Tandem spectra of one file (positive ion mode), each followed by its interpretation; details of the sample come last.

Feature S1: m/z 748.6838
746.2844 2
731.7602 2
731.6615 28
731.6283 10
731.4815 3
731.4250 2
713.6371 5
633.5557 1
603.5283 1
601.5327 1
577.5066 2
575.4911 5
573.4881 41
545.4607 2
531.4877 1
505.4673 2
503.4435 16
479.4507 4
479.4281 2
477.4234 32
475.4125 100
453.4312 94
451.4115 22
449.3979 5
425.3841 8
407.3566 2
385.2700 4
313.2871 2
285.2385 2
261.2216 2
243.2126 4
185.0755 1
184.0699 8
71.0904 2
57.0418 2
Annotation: Tentative composition C47H90NO5+. Another ion of the same compound would help confirm this. It comes off at 9.7 min.
Peak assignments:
  449.3979: C29H53O3+
  451.4115: C29H55O3+
  453.4312: C29H57O3+
  475.4125: C31H55O3+
  503.4435: C33H59O3+

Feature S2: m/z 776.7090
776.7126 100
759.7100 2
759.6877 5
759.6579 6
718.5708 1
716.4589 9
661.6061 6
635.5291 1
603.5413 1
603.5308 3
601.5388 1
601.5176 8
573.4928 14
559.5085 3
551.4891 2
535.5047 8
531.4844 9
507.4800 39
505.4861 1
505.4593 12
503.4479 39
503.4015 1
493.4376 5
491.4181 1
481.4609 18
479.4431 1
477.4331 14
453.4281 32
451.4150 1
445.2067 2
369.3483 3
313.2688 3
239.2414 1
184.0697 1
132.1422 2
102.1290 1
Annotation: Tentative composition C49H94NO5+. Likely class: Glycerolipids. It comes off at 10.1 min.
Peak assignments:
  369.3483: C27H45+
  453.4281: C29H57O3+
  481.4609: C31H61O3+
  503.4479: C33H59O3+
  505.4593: C33H61O3+
  535.5047: C35H67O3+
  559.5085: C37H67O3+
  603.5308: C39H71O4+ (C10H23NO lost)
  759.6877: C49H91O5+ (NH3 lost)
  776.7126: C49H94NO5+ precursor

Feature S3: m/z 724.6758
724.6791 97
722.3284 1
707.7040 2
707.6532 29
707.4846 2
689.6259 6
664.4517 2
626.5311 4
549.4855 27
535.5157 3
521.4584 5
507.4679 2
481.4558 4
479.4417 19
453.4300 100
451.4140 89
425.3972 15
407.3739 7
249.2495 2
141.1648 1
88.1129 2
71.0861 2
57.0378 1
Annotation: Candidate ion formulas, none certain: C45H90NO5+, score 0.60. Top candidate: [M+NH4]+ of C45H86O5. Assuming C45H90NO5+: fragment formulas: 707.6532 C45H87O5+, 479.4417 C31H59O3+, 453.4300 C29H57O3+, 451.4140 C29H55O3+, 425.3972 C27H53O3+. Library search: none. It comes off at 9.9 min.

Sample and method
Organism or sample type: Homo sapiens
Strain: GSC 8-11
Genotype: ACADM knockdown (shACADM6)
Material: cultured cells
Dataset: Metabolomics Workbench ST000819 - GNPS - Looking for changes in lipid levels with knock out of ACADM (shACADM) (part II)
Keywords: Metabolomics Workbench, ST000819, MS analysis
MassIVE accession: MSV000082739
